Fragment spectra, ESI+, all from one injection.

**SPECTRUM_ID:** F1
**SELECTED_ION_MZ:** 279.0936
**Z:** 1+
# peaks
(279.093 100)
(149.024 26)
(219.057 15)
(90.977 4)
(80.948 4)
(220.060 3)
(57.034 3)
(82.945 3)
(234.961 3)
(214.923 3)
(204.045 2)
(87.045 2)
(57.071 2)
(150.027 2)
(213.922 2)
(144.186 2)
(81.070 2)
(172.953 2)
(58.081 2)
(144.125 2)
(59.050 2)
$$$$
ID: The ion is C18H16OP+. A better scan would help confirm this. Retention 4.1 min.

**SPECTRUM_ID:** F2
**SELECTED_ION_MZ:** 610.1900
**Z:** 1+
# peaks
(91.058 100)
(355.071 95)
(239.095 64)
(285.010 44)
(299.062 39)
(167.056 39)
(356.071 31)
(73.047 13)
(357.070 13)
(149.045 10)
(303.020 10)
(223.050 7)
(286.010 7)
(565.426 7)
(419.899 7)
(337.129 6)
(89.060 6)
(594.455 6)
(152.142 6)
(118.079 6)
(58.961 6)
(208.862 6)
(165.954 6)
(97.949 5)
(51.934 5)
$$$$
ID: Likely siloxane background ion. Retention 4.1 min.

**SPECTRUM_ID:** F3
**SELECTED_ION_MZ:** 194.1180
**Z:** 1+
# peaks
(194.118 100) <C11H16NO2+ precursor>
(135.044 54) <C8H7O2+ (C3H9N lost)>
(113.964 48)
(138.066 47)
(131.974 31)
(58.066 18) <C3H8N+ (C8H8O2 lost)>
(89.060 13)
(172.977 8)
(109.959 6)
(149.962 5)
(135.117 5) <C10H15+ (CHNO2 lost)>
(125.964 5)
(172.952 5)
(72.938 4)
(177.055 4)
(136.047 4)
(149.060 4) <C9H9O2+ (C2H7N lost)>
(145.029 2)
(170.973 2)
(130.017 2)
(107.049 2)
(126.972 2)
(131.952 2)
(112.967 2)
(90.948 2)
(110.071 2)
(141.970 2)
(119.951 2)
(84.960 2)
(150.008 1)
(154.991 1)
(133.086 1)
(59.069 1)
(111.969 1)
(153.948 1)
(149.071 1)
$$$$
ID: Likely formula C11H15NO2 ([M+H]+, ion C11H16NO2+). Retention 3.8 min.

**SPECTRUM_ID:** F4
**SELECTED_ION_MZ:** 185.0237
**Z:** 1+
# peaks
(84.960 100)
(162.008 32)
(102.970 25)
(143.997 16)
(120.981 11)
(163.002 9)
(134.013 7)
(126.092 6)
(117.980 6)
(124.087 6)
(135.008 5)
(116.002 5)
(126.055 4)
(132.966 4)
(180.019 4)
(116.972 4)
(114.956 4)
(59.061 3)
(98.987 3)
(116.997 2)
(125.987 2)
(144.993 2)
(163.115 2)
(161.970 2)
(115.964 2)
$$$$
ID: Probably not a sample metabolite as such: calcium adduct ion, CaC5H9N2O3+. Retention 4.1 min.

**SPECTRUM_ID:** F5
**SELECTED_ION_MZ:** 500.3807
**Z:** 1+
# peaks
(59.050 100) <C3H7O+>
(117.091 37) <C6H13O2+>
(175.133 14) <C9H19O3+>
(57.034 10) <C3H5O+>
(115.075 8) <C6H11O2+>
(60.053 6)
(233.175 5) <C12H25O4+>
(447.347 3)
(101.096 2)
$$$$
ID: Likely PPG (8), CC(O)COC(C)COC(C)COC(C)COC(C)COC(C)COC(C)COC(C)CO (C24H50O9, [M+NH4]+). Class: Organooxygen compounds. Retention 4.0 min.
Structure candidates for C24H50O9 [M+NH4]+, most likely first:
- PPG (8), CC(O)COC(C)COC(C)COC(C)COC(C)COC(C)COC(C)COC(C)CO: 0.72
- CC(O)COC(C)COC(C)COC(C)COCC(C)OCC(C)OCC(C)OCC(C)O: 0.06
- other: 0.22

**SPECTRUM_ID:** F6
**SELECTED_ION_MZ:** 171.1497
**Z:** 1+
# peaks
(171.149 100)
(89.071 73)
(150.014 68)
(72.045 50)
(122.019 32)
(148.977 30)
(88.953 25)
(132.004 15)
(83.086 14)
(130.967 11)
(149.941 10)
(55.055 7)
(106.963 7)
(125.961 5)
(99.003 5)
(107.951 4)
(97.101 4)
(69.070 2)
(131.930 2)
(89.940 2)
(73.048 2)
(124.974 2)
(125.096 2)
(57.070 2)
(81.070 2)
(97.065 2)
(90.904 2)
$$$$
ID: The ion is C9H19N2O+. A better scan would help confirm this. Retention 3.9 min.

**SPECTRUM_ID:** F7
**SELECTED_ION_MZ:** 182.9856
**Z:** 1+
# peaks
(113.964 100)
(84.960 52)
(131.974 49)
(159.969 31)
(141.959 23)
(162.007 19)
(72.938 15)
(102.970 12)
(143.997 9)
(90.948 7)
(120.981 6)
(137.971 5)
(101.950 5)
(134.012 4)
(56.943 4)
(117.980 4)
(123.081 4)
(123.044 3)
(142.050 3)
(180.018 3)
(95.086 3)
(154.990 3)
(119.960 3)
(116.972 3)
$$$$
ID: Likely inorganic or metal-containing ion. Retention 3.7 min.

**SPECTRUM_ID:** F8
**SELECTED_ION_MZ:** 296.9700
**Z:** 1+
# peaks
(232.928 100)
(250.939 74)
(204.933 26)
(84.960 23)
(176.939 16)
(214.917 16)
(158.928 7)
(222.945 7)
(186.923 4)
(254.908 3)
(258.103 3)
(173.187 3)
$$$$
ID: Likely inorganic or metal-containing ion. Retention 3.8 min.

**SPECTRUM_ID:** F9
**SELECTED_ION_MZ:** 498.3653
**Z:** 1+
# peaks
(59.050 100) <C3H7O+>
(117.091 32) <C6H13O2+>
(115.076 29) <C6H11O2+>
(175.133 13) <C9H19O3+>
(57.034 11) <C3H5O+>
(97.065 6) <C6H9O+>
(233.175 5) <C12H25O4+>
$$$$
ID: Likely formula C24H48O9 ([M+NH4]+, ion C24H52NO9+). Class: Organooxygen compounds. A better scan would help confirm this. Retention 4.1 min.

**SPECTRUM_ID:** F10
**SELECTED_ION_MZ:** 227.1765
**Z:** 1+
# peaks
(100.112 100) <C6H14N+ (C6H9NO2 lost)>
(227.176 41) <C12H23N2O2+ precursor>
(95.086 35) <C7H11+ (C5H12N2O2 lost)>
(209.165 24) <C12H21N2O+ (H2O lost)>
(109.101 22) <C8H13+ (C4H10N2O2 lost)>
(175.148 19)
(83.086 18) <C6H11+ (C6H12N2O2 lost)>
(81.070 15) <C6H9+ (C6H14N2O2 lost)>
(163.002 13)
(90.977 13)
(193.159 12)
(97.101 11) <C7H13+ (C5H10N2O2 lost)>
(55.055 10) <C4H7+ (C8H16N2O2 lost)>
(163.941 9)
(67.055 8) <C5H7+ (C7H16N2O2 lost)>
(133.101 7) <C10H13+ (C2H10N2O2 lost)>
(84.960 7)
(69.070 7) <C5H9+ (C7H14N2O2 lost)>
(119.086 6) <C9H11+ (C3H12N2O2 lost)>
(101.115 6)
(210.168 5)
(181.951 5)
(121.101 5) <C9H13+ (C3H10N2O2 lost)>
(147.117 5) <C11H15+ (CH8N2O2 lost)>
(111.080 5) <C7H11O+ (C5H12N2O lost)>
(93.070 5) <C7H9+ (C5H14N2O2 lost)>
(123.117 4) <C9H15+ (C3H8N2O2 lost)>
(144.992 4)
(57.071 4)
(97.065 2)
(128.951 2)
(137.096 2)
$$$$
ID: Likely formula C12H22N2O2 ([M+H]+, ion C12H23N2O2+). Retention 4.1 min.
Structure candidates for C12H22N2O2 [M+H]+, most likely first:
- 1,8-diazacyclotetradecane-2,7-dione, O=C1CCCCC(=O)NCCCCCCN1: 0.20
- other: 0.80

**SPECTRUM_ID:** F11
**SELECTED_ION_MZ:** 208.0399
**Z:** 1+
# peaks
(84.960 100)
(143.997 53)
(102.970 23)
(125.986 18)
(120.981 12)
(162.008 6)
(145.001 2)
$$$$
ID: Probably not a sample metabolite as such: calcium adduct ion, CaC7H10N3O2+. Retention 3.7 min.

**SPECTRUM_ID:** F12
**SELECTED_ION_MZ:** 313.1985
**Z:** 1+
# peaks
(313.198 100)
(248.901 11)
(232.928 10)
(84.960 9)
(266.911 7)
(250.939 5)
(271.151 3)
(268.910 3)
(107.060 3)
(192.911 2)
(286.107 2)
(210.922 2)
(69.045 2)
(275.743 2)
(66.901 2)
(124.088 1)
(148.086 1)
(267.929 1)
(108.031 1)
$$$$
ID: The ion is C15H30NaO5+. This ion alone may not settle the call. Retention 3.7 min.

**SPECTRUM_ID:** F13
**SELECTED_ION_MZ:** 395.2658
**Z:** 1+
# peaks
(87.044 100) <C4H7O2+>
(59.050 76) <C3H7O+>
(117.091 12) <C6H13O2+>
(362.413 4)
(293.275 4)
(136.864 3)
(374.244 3)
(55.961 2)
(54.054 2)
$$$$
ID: Tentative composition C19H39O8+. Retention 3.8 min.

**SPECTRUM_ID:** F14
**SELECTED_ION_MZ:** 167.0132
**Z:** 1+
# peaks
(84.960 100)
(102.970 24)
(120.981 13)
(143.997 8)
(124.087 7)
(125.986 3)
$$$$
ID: Likely inorganic or metal-containing ion. Retention 3.7 min.

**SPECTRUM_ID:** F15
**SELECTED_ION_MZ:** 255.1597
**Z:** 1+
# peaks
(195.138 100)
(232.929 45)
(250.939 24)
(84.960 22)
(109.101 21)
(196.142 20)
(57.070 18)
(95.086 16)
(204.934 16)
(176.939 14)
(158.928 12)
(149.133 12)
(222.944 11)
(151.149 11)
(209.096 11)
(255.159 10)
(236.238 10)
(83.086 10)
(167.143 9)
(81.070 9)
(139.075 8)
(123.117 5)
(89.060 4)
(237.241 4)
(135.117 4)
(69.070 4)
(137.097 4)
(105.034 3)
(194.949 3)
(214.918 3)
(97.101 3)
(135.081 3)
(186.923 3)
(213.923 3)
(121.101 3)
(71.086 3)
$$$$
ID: Likely formula C14H22O4 ([M+H]+, ion C14H23O4+). Retention 4.1 min.

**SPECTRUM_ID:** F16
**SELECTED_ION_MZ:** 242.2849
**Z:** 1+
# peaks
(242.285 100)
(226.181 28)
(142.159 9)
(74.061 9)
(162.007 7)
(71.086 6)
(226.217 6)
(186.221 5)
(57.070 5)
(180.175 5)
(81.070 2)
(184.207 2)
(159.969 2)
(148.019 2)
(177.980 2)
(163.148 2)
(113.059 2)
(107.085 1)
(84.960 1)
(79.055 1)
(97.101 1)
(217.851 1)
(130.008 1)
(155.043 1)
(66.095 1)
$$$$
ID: The ion is C16H36N+. A better scan would help confirm this. Retention 3.8 min.

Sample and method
MS platform: Q Exactive
Method: Q Exactive, Vanquish, DDA, positive mode
Run type: blank
Title: cyclic peptide 94NPD2 - positive mode
Accession: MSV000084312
